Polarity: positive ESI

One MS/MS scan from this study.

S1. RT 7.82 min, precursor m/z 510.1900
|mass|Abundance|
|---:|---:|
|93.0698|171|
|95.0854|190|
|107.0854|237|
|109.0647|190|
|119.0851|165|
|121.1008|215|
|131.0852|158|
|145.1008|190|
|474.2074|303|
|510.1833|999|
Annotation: Fragments with one fitting formula: 131.0852 C10H11+, 119.0851 C9H11+, 109.0647 C7H9O+, 107.0854 C8H11+, 95.0854 C7H11+, 93.0698 C7H9+. Formula: undetermined. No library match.
